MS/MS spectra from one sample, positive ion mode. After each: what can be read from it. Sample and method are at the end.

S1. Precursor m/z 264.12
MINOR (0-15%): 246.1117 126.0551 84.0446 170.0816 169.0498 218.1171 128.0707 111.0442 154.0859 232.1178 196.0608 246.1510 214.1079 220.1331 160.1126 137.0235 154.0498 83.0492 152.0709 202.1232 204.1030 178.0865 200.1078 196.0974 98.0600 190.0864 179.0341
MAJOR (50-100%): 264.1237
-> By mass alone: 170.0816 C8H12NO3+, 126.0551 C6H8NO2+, 84.0446 C4H6NO+. Possible markers: 84.0446 (glutamate or glutamine fragment). Retention 1.8 min.

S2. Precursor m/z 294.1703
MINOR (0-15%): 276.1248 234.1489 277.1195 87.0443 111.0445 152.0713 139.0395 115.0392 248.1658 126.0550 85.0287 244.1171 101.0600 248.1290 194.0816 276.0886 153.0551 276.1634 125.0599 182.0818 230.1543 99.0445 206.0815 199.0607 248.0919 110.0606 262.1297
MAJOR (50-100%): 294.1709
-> By mass alone: 152.0713 C8H10NO2+, 111.0445 C6H7O2+, 87.0443 C4H7O2+. Retention 1.9 min.

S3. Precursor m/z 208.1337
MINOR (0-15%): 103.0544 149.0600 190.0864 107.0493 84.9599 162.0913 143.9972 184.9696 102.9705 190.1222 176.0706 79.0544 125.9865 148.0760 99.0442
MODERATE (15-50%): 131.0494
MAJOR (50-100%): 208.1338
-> By mass alone: 107.0493 C7H7O+, 103.0544 C8H7+, 79.0544 C6H7+. Retention 1.9 min.

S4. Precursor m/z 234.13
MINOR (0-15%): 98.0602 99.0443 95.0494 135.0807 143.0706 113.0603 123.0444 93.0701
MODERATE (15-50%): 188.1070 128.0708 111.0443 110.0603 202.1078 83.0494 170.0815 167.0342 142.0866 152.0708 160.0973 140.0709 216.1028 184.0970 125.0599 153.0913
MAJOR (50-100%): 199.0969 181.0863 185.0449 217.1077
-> By mass alone: 93.0701 C7H9+. Retention 2.0 min.

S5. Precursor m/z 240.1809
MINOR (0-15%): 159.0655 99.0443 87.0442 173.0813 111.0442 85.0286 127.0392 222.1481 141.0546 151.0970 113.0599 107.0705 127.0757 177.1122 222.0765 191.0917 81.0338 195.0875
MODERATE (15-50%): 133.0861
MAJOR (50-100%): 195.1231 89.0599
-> By mass alone: 151.0970 C6H15O4+, 107.0705 C4H11O3+. Retention 1.8 min.

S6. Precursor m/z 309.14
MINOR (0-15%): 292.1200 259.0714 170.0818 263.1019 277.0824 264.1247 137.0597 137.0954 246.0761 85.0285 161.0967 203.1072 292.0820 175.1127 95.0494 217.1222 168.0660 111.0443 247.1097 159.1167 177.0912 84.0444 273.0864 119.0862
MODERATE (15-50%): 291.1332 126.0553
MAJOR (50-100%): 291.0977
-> By mass alone: 126.0553 C6H8NO2+, 95.0494 C6H7O+, 85.0285 C4H5O2+. Retention 1.8 min.

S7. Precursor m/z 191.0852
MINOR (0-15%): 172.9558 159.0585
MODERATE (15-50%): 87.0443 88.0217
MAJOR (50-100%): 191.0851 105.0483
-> By mass alone: 87.0443 C4H7O2+. Retention 1.8 min.

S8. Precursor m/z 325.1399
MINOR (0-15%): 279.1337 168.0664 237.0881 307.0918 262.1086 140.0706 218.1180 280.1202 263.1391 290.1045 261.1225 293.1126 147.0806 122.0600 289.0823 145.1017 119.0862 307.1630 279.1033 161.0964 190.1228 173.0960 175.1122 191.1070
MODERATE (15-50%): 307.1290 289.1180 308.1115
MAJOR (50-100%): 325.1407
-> By mass alone: 145.1017 C11H13+, 140.0706 C7H10NO2+, 122.0600 C7H8NO+. Retention 1.9 min.

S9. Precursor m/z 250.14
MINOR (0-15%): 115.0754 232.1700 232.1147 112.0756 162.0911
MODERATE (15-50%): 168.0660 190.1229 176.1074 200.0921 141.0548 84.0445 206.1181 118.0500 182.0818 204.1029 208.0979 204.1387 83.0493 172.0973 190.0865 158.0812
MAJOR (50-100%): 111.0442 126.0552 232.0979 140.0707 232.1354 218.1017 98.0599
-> By mass alone: 140.0707 C7H10NO2+, 126.0552 C6H8NO2+, 111.0442 C6H7O2+. Retention 1.9 min.

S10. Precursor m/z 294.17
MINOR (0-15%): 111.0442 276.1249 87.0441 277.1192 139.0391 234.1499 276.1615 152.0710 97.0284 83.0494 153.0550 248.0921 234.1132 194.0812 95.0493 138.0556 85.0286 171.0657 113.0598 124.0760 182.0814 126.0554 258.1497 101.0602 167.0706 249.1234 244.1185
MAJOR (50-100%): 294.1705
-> By mass alone: 139.0391 C7H7O3+, 111.0442 C6H7O2+, 87.0441 C4H7O2+. Retention 1.8 min.

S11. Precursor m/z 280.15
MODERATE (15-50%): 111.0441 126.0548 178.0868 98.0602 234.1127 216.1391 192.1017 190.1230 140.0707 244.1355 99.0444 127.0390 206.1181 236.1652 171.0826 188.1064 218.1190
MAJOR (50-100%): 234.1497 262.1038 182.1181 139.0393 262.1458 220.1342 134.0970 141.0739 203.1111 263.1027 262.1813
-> By mass alone: 134.0970 C9H12N+, 126.0548 C6H8NO2+, 111.0441 C6H7O2+. Retention 1.8 min.

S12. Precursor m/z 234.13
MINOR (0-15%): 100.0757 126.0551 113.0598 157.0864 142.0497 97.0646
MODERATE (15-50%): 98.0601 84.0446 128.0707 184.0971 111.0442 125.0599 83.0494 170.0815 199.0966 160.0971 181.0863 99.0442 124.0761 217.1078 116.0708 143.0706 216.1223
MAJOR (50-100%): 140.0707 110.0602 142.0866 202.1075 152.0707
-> Unknown. Retention 1.7 min.

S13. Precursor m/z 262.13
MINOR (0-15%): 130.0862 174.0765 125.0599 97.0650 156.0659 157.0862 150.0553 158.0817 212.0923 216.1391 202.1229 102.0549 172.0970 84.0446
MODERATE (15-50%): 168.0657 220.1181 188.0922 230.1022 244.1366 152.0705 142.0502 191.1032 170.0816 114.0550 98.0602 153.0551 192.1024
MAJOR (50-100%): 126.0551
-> By mass alone: 170.0816 C8H12NO3+, 142.0502 C6H8NO3+, 126.0551 C6H8NO2+. Retention 1.9 min.

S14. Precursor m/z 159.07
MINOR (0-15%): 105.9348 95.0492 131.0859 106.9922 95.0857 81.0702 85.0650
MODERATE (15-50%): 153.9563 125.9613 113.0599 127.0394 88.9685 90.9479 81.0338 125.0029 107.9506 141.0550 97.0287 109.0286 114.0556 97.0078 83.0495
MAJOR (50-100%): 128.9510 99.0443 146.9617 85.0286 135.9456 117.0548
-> Reads as inorganic or metal-containing ion. This scan alone may not settle the call. Retention 1.9 min.

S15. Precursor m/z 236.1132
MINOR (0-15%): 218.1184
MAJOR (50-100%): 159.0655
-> By mass alone: 159.0655 C7H11O4+. Retention 1.8 min.

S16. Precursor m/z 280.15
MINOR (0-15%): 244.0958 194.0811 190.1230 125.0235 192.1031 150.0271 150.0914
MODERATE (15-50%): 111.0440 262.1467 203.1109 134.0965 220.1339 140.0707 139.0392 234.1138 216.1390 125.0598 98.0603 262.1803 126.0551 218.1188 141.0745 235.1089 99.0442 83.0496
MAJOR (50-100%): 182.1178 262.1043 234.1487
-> By mass alone: 111.0440 C6H7O2+, 99.0442 C5H7O2+, 98.0603 C5H8NO+. Retention 1.9 min.

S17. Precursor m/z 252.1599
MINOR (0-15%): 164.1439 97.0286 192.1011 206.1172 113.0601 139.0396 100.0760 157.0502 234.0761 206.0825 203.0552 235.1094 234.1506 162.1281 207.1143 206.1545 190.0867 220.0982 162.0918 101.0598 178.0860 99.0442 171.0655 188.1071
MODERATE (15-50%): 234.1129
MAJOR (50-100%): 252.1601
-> By mass alone: 164.1439 C11H18N+, 113.0601 C6H9O2+, 97.0286 C5H5O2+. Retention 1.9 min.

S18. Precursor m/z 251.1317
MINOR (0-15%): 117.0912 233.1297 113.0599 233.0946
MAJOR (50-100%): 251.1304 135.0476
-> By mass alone: 117.0912 C6H13O2+. Retention 1.8 min.

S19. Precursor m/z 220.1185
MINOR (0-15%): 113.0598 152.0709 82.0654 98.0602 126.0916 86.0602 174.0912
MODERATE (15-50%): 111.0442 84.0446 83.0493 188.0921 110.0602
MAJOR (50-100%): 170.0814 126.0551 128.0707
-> By mass alone: 128.0707 C6H10NO2+, 84.0446 C4H6NO+, 83.0493 C5H7O+. Possible markers: 84.0446 (glutamate or glutamine fragment). Retention 1.7 min.

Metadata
Source given for the study: environmental samples
Acquired on: Q Exactive
Run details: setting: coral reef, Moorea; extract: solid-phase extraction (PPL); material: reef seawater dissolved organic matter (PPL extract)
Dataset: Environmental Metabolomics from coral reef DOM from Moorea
